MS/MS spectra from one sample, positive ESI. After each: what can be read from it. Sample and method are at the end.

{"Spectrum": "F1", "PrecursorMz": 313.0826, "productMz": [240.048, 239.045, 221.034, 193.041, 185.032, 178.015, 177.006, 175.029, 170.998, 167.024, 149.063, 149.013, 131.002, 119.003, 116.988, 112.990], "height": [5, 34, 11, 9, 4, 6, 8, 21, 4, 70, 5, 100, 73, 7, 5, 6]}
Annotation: Reads as metal adduct ion. Estimated probability 0.83. It comes off at 0.2 min.

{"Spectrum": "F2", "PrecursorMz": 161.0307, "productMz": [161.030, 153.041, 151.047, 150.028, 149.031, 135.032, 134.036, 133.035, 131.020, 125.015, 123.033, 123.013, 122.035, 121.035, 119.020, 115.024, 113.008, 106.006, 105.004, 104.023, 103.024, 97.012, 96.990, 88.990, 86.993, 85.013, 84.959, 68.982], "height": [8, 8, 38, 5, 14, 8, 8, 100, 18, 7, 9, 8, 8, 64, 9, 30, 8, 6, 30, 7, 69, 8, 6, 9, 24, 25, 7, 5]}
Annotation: Likely magnesium adduct ion: MgC4H9O5+. Estimated probability 0.82. It comes off at 0.2 min.

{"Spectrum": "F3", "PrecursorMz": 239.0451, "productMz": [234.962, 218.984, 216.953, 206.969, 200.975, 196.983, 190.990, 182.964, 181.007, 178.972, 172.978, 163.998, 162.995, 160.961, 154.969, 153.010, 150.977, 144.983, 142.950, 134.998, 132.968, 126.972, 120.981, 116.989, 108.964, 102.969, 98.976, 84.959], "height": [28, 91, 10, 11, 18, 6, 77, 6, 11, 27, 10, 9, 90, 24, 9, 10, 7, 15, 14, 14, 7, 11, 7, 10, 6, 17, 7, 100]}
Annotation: Reads as inorganic or metal-containing ion. Estimated probability 0.80. It comes off at 0.2 min.

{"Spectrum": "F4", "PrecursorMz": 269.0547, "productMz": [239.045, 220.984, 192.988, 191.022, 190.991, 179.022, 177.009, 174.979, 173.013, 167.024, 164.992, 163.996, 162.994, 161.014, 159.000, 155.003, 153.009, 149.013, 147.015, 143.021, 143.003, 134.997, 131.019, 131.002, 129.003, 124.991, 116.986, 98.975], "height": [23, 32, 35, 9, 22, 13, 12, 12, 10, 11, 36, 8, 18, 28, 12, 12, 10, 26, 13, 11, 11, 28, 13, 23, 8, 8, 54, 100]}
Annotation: Likely calcium adduct ion: CaC6H14N4O4Na+. Estimated probability 0.57. It comes off at 0.2 min.

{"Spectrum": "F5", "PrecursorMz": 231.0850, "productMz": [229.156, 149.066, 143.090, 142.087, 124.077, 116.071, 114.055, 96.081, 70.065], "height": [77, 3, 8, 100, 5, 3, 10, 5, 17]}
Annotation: Small ions: 96.081 C6H10N+, 70.065 C4H8N+. Possible markers: 70.065 (proline immonium). It comes off at 0.4 min.

{"Spectrum": "F6", "PrecursorMz": 229.1560, "productMz": [229.156, 182.029, 143.090, 142.087, 124.077, 114.091, 114.056, 96.081, 70.065], "height": [76, 14, 6, 100, 6, 3, 12, 7, 22], "ion": ["C11H21N2O3+ precursor", "", "", "C7H12NO2+ loss of C4H9NO", "C7H10NO+", "", "C5H8NO2+", "C6H10N+", "C4H8N+"]}
Annotation: [M]+ of C11H21N2O3; best candidate, uncertain: Tmap, CC(C(=O)N1CCCC1C(=O)[O-])[N+](C)(C)C. Estimated probability 0.66. It comes off at 0.4 min.
Ranked candidates for C11H20N2O3 [M]+: Tmap, CC(C(=O)N1CCCC1C(=O)[O-])[N+](C)(C)C (0.66); other (0.34)

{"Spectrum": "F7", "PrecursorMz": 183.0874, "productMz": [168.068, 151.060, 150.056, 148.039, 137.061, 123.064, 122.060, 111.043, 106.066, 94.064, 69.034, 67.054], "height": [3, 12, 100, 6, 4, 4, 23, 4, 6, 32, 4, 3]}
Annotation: Best ion formula, uncertain: C6H15O6+. This scan alone may not settle the call. Some main peaks are unassigned, so the spectrum may be mixed. It comes off at 0.4 min.

{"Spectrum": "F8", "PrecursorMz": 241.1560, "productMz": [241.156, 223.070, 213.162, 196.097, 194.117, 182.041, 168.103, 167.020, 152.075, 150.092, 149.062, 149.006, 144.103, 136.052, 135.044, 129.109, 128.108, 121.012, 116.986, 116.103, 116.073, 114.056, 110.062, 100.111, 98.974, 98.095, 84.082, 81.032], "height": [100, 1, 1, 13, 1, 7, 2, 1, 1, 1, 1, 2, 3, 1, 1, 1, 5, 1, 1, 1, 1, 1, 1, 1, 1, 2, 3, 1], "ion": ["C12H21N2O3+ precursor", "", "", "C10H14NO3+ loss of C2H7N", "C11H16NO2+ loss of CH5NO", "", "C9H14NO2+ loss of C3H7NO", "", "", "C9H12NO+ loss of C3H9NO2", "", "", "C7H14NO2+ loss of C5H7NO", "", "", "", "C7H14NO+", "", "", "", "", "C5H8NO2+", "", "", "", "", "C5H10N+", ""]}
Annotation: The ion is C12H21N2O3+. This scan alone may not settle the call. Estimated probability 0.94. It comes off at 0.4 min.

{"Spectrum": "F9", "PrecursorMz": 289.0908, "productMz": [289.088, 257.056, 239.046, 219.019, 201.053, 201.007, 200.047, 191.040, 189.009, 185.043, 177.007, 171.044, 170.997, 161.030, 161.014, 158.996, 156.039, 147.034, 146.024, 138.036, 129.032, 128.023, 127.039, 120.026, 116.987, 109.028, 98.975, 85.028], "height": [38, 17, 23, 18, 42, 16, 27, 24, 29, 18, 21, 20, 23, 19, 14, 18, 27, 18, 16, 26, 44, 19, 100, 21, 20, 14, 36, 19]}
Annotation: Best ion formula, uncertain: C12H17O8+. This scan alone may not settle the call. Some main peaks are unassigned, so the spectrum may be mixed. It comes off at 0.4 min.

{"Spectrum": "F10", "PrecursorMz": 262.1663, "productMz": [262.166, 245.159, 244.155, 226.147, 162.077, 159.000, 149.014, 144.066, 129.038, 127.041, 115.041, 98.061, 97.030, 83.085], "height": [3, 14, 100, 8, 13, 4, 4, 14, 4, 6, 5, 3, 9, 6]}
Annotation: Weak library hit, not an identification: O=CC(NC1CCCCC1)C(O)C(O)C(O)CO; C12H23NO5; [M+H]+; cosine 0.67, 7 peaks. Ranked ion formulas (unconfirmed): C12H24NO5+ 0.92. Top candidate: [M+H]+ of C12H23NO5. Assuming C12H24NO5+: fragments: 244.155 C12H22NO4+, 162.077 C6H12NO4+, 144.066 C6H10NO3+, 97.030 C5H5O2+, 83.085 C6H11+. Precursor loses H2O to 244.155. It comes off at 0.5 min.

{"Spectrum": "F11", "PrecursorMz": 367.1511, "productMz": [365.107, 350.123, 332.110, 247.110, 231.083, 230.081, 205.098, 203.053, 202.085, 201.055, 200.046, 189.075, 188.072, 186.092, 185.042, 177.010, 159.093, 156.082, 146.061, 144.082, 132.080, 130.066, 118.065], "height": [15, 13, 3, 3, 5, 43, 8, 26, 3, 5, 6, 10, 100, 3, 6, 3, 7, 4, 31, 12, 3, 7, 3], "ion": ["", "C17H20NO7+ loss of NH3", "", "", "", "C13H12NO3+", "C11H13N2O2+", "", "", "C12H9O3+", "", "", "C11H10NO2+", "", "C3H9N2O7+", "", "C10H11N2+", "C11H10N+", "C9H8NO+", "C10H10N+", "", "C9H8N+", ""]}
Annotation: [M+H]+ of C17H22N2O7; a weak lead is 1-beta-D-Glucopyranosyl-L-tryptophan, NC(Cc1cn(C2OC(CO)C(O)C(O)C2O)c2ccccc12)C(=O)O or something close to it. Estimated probability 0.67. It comes off at 0.5 min.
Ranked candidates for C17H22N2O7 [M+H]+: 1-beta-D-Glucopyranosyl-L-tryptophan, NC(Cc1cn(C2OC(CO)C(O)C(O)C2O)c2ccccc12)C(=O)O (0.18); Tryptophan 2-C-mannoside, NC(Cc1c(C2OC(CO)C(O)C(O)C2O)[nH]c2ccccc12)C(=O)O (0.07); other (0.75)

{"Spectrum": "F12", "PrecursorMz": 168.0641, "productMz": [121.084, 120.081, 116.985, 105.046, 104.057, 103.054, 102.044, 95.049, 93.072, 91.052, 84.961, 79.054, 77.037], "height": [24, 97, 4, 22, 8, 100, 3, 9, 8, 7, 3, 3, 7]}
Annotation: The ion is C6H11NNaO3+. Another ion of the same compound would help confirm this. Some main peaks are unassigned, so the spectrum may be mixed. It comes off at 0.5 min.

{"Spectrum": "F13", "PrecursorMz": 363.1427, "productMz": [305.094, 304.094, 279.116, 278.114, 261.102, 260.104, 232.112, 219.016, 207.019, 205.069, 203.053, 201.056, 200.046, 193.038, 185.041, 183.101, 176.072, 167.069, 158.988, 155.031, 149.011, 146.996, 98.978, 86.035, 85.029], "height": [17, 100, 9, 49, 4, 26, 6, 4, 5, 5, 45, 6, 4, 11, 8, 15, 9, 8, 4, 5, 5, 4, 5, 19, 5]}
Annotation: Unassigned. It comes off at 0.7 min.

{"Spectrum": "F14", "PrecursorMz": 384.1167, "productMz": [384.117, 253.076, 252.074, 239.045, 234.065, 221.123, 221.039, 220.120, 206.071, 205.068, 204.059, 203.054, 202.108, 192.053, 188.057, 184.098, 162.079, 149.012, 136.061, 131.002, 124.077, 90.055], "height": [5, 10, 100, 5, 13, 6, 3, 15, 13, 32, 4, 53, 7, 19, 9, 7, 22, 5, 12, 3, 3, 3], "ion": ["C14H18N5O8+ precursor", "", "C9H10N5O4+ (*n1cnc2c(NC(CC(=O)O)C(=O)O)ncnc21)", "C13H7N2O3+", "C11H10N2O4+•", "", "", "", "", "", "", "C6H9N3O5+•", "", "", "", "C9H14NO3+", "C7H8N5+", "", "C4H10NO4+", "", "", ""]}
Annotation: [M+H]+ of C14H17N5O8, probably S-N6-succinyladenosine, O=C(O)CC(Nc1ncnc2c1ncn2C1OC(CO)C(O)C1O)C(=O)O. Estimated probability 0.72. It comes off at 0.7 min.
Ranked candidates for C14H17N5O8 [M+H]+: S-N6-succinyladenosine, O=C(O)CC(Nc1ncnc2c1ncn2C1OC(CO)C(O)C1O)C(=O)O (0.72); other (0.28)

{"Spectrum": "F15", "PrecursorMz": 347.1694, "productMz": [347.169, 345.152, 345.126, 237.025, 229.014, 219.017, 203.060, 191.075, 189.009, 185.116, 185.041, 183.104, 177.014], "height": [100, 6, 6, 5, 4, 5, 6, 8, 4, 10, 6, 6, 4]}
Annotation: The ion is C14H28NaO8+. This scan alone may not settle the call. It comes off at 0.8 min.

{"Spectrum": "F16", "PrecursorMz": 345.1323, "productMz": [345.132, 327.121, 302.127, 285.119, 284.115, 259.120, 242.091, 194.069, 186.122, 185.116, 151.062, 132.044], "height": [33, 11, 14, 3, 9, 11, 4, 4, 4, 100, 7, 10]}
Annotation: Precursor loses H2O to 327.121, HNCO to 302.127. It comes off at 0.8 min.

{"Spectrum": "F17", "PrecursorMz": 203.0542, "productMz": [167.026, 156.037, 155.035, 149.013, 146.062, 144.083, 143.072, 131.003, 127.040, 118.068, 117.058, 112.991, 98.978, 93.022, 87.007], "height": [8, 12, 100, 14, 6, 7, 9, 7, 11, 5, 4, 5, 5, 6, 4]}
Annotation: Best ion formula, uncertain: C6H12NaO6+. Possibly formed in the source. Some main peaks are unassigned, so the spectrum may be mixed. It comes off at 0.9 min.

{"Spectrum": "F18", "PrecursorMz": 441.1447, "productMz": [441.145, 321.101, 318.066, 279.090, 270.097, 255.110, 254.104, 236.093, 213.115, 206.043, 205.045, 204.045, 186.035, 156.012, 150.055, 145.051, 134.061, 127.040, 125.090, 124.087, 122.061, 121.053, 118.067, 108.045, 97.028, 93.056, 92.049, 85.029], "height": [100, 9, 18, 10, 7, 6, 47, 5, 4, 6, 8, 93, 21, 21, 12, 11, 10, 8, 5, 52, 12, 6, 4, 43, 5, 4, 8, 5], "ion": ["C18H25N4O7S+ precursor", "", "C12H16NO7S+ (*S(=O)(=O)c1ccc(NC2OC(CO)C(O)C(O)C2O)cc1)", "", "", "C10H15N4O4+", "C12H16NO5+ (*c1ccc(NC2OC(CO)C(O)C(O)C2O)cc1)", "C12H14NO4+", "C12H13N4+", "", "", "", "", "C6H6NO2S+", "C8H8NO2+", "", "C8H8NO+", "C6H7O3+", "", "C6H10N3+ (*Nc1nc(C)cc(C)n1)", "C7H8NO+", "", "C8H8N+", "C6H6NO+", "C5H5O2+", "", "C6H6N+", "C4H5O2+"]}
Annotation: [M+H]+ of C18H24N4O7S, probably Cc1cc(C)nc(NS(=O)(=O)c2ccc(NC3OC(CO)C(O)C(O)C3O)cc2)n1. Estimated probability 0.76. It comes off at 0.9 min.
Ranked candidates for C18H24N4O7S [M+H]+: Cc1cc(C)nc(NS(=O)(=O)c2ccc(NC3OC(CO)C(O)C(O)C3O)cc2)n1 (0.76); other (0.24)

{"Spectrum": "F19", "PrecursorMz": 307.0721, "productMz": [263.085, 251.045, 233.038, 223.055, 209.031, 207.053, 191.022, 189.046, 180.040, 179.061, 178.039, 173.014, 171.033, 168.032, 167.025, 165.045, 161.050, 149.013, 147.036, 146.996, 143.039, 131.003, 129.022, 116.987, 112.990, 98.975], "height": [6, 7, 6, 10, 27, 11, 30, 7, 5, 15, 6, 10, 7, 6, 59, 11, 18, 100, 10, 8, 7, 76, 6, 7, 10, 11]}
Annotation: Likely calcium adduct ion: CaC10H19O8+. Estimated probability 0.90. It comes off at 1.2 min.

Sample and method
Sample origin: Malus domestica
Acquired on: maXis
Preparation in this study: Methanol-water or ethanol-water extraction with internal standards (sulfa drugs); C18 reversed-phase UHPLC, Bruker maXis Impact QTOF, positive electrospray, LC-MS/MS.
Material: apple cider
Extract: methanol-water (4:1)
Method: maXis Impact, C18, positive
Strain: Ribston Pippin
Repository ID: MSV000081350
